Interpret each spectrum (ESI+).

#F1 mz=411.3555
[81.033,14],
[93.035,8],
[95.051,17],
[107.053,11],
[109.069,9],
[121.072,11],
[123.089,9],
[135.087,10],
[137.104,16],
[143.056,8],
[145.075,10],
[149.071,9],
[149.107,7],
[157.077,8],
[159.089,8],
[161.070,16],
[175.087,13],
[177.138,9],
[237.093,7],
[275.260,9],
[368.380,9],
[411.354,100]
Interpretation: Fragments with one fitting formula: 149.107 C9H13N2+, 81.033 C5H5O+. Formula: undetermined. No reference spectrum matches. tR 470 s.

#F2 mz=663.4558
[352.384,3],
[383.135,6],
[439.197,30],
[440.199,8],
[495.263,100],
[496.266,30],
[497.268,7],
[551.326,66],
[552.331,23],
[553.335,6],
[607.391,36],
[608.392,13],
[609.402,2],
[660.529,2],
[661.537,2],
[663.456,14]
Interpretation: Composition C42H64O4P+; not identified further. This scan alone may not settle the call. tR 496 s.

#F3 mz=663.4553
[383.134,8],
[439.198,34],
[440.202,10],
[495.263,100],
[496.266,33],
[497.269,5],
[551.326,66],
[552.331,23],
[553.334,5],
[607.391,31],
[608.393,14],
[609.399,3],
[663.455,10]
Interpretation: Composition C42H64O4P+; not identified further. This scan alone may not settle the call. tR 501 s.

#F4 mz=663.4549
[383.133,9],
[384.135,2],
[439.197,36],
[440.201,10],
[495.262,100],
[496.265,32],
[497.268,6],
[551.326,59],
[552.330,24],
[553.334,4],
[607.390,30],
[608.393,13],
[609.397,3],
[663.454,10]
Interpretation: Composition C42H64O4P+; not identified further. This scan alone may not settle the call. tR 502 s.

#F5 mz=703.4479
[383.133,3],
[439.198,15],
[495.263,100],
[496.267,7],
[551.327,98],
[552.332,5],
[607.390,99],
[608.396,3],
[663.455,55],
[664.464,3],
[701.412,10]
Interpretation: Tentative composition C42H65NaO5P+. Confidence 0.87. tR 505 s.
Peak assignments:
- 663.455: C42H64O4P+ (loss of HNaO)
- 551.327: C32H49NaO4P+
- 495.263: C28H41NaO4P+

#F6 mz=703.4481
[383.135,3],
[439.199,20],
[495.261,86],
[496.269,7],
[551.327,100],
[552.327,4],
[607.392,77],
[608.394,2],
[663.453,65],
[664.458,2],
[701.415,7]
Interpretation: Tentative composition C42H65NaO5P+. Confidence 0.87. tR 506 s.
Peak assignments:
- 607.392: C38H56O4P+ (loss of C4H9NaO)

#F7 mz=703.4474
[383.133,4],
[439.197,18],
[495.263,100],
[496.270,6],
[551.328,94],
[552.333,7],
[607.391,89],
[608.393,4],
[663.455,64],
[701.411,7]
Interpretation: Tentative composition C42H65NaO5P+. Confidence 0.87. tR 507 s.
Peak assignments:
- 663.455: C42H64O4P+ (loss of HNaO)
- 607.391: C38H56O4P+ (loss of C4H9NaO)
- 551.328: C34H48O4P+
- 495.263: C28H41NaO4P+

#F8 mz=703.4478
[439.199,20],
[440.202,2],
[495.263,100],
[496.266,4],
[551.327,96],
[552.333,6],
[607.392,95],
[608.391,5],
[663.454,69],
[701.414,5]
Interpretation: Tentative composition C42H65NaO5P+. Confidence 0.87. tR 511 s.
Peak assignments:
- 663.454: C42H64O4P+ (loss of HNaO)
- 607.392: C38H56O4P+ (loss of C4H9NaO)
- 495.263: C28H41NaO4P+

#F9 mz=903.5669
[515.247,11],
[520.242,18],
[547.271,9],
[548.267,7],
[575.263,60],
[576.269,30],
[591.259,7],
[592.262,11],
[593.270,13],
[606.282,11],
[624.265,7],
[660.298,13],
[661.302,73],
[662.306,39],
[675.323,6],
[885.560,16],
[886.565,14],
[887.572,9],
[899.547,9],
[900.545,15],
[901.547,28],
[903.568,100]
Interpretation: Tentative composition C55H75N4O7+. This spectrum alone may not be enough to confirm it. tR 513 s.

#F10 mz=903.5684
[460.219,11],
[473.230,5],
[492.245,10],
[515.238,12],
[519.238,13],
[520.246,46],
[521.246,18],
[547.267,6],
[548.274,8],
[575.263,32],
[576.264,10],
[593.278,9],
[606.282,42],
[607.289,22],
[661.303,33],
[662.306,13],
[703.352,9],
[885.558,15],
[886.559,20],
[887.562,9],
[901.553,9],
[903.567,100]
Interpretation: Tentative composition C55H75N4O7+. This spectrum alone may not be enough to confirm it. Confidence 0.56. tR 518 s.
Peak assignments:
- 903.567: C55H75N4O7+ (precursor)
- 886.559: C55H74N4O6+•
- 703.352: C44H49NO7+•
- 661.303: C39H41N4O6+
- 606.282: C36H38N4O5+•
- 575.263: C32H37N3O7+•
- 548.274: C31H38N3O6+
- 547.267: C31H37N3O6+•
- 492.245: C37H32O+•
- 473.230: C28H31N3O4+•

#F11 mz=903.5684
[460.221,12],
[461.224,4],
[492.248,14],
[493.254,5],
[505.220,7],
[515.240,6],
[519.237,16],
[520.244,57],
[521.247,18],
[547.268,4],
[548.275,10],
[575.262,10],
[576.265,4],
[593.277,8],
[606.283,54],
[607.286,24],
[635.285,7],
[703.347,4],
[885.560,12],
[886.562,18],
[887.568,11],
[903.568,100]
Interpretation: Tentative composition C55H75N4O7+. This spectrum alone may not be enough to confirm it. Confidence 0.50. tR 522 s.
Peak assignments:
- 903.568: C55H75N4O7+ (precursor)
- 886.562: C55H74N4O6+•
- 703.347: C42H47N4O6+
- 635.285: C37H39N4O6+
- 593.277: C35H37N4O5+
- 575.262: C32H37N3O7+•
- 548.275: C31H38N3O6+
- 520.244: C29H34N3O6+
- 505.220: C28H31N3O6+•
- 492.248: C28H34N3O5+
- 460.221: C24H32N2O7+•

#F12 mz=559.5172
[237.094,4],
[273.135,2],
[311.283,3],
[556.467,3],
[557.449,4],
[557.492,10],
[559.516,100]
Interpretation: Reads as inorganic or metal-containing ion. This scan alone may not settle the call. Confidence 0.52. tR 522 s.

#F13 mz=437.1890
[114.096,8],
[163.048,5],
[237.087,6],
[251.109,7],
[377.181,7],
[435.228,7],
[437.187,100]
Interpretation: Tentative composition C25H29N2O3S+. This scan alone may not settle the call. tR 528 s.

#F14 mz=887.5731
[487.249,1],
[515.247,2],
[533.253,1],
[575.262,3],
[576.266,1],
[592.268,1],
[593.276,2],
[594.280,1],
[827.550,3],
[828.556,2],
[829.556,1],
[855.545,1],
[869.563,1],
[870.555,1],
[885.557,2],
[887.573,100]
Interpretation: Losses from the precursor: CH4O to 855.545, C2H4O2 to 827.550. Formula: undetermined. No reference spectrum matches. tR 532 s.

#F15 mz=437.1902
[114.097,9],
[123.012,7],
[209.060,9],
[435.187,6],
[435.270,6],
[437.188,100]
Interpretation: Tentative composition C25H29N2O3S+. This scan alone may not settle the call. tR 540 s.

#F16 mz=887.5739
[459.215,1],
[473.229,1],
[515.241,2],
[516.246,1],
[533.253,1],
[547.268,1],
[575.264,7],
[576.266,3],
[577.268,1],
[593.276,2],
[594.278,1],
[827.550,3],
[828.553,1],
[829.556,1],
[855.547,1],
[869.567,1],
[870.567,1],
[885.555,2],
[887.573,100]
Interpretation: Losses from the precursor: CH4O to 855.547, C2H4O2 to 827.550. Formula: undetermined. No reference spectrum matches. tR 541 s.

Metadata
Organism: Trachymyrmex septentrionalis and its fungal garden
MS platform: impact HD
Latitude and longitude as deposited: 35.86 N, 78.76 W
Extract: dichloromethane:methanol 2:1
Material: fungus garden
Title: Trachymyrmex septentrionalis fungus gardens - NJ2017-NC2019
